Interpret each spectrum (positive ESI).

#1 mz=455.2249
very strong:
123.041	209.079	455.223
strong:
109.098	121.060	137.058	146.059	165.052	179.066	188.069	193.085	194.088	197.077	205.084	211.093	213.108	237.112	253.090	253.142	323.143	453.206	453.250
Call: Unknown. Observed at 567 s.

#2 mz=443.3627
very strong:
159.092 [C10H11N2+]	160.076 [C10H10NO+]
strong:
177.103 [C10H13N2O+]
medium:
130.065 [C9H8N+]	132.043	132.080 [C9H10N+]	142.065 [C10H8N+]	161.079	425.355
weak:
95.086	120.065	123.042	148.074	178.104	181.083	197.075	261.131	426.359
Call: [M+H]+ of C28H46N2O2; a weak lead is C18 0 N-Acyl Serotonin, CCCCCCCCCCCCCCCCCC(=O)NCCc1c[nH]c2ccc(O)cc12 or something close to it. Class: Indoles and derivatives. Observed at 570 s.
Candidates for C28H46N2O2 [M+H]+, with the chance of each: C18 0 N-Acyl Serotonin, CCCCCCCCCCCCCCCCCC(=O)NCCc1c[nH]c2ccc(O)cc12 0.61; other 0.39

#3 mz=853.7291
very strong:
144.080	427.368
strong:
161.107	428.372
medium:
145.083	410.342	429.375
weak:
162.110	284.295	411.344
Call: The ion at 427.368 would be the monomer if this is a proton-bound dimer. Low-mass fragments fit 161.107 C10H13N2+, 144.080 C10H10N+. Observed at 578 s.

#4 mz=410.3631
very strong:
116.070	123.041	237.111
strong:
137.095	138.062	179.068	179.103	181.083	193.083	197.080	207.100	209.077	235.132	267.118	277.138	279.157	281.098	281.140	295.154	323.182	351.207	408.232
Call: Ion C25H48NO3+, likely [M+H]+ of C25H47NO3; structure open. Much of the strong signal is not assigned to this ion. Observed at 586 s.

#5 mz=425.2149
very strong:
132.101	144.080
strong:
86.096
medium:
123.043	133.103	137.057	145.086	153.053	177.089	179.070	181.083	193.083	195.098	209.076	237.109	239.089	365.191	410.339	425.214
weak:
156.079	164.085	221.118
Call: Low-mass fragments fit 144.080 C10H10N+, 132.101 C6H14NO2+, 86.096 C5H12N+. Possible markers: 86.096 (leucine or isoleucine immonium). Observed at 588 s.

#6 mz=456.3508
very strong:
173.063 [C8H13O2S+]	190.089 [C8H16NO2S+]
strong:
144.084 [C7H14NS+]
medium:
86.096 [C5H12N+]	95.086 [C7H11+]	101.043	109.101 [C8H13+]	121.061	123.040	137.056	165.052	174.067	179.102	181.083	191.096	193.081	195.103	207.100 [C12H15O3+]	209.078	237.110	251.086	251.124
Call: Ion formula probably C26H50NO3S+. Observed at 594 s.

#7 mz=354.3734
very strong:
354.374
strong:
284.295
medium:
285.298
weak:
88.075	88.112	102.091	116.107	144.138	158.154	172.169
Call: Ion formula C23H48NO+; adduct and structure open. Observed at 605 s.

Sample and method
Instrument: maXis
Material: synthetic N-acyl amide mixture from C18:0 fatty acid
Run type: standard
Method: LC-MS/MS positive mode, maXis Q-ToF
Dataset: Synthetic mixtures of acyl amides
Tags: acyl amides, lipid
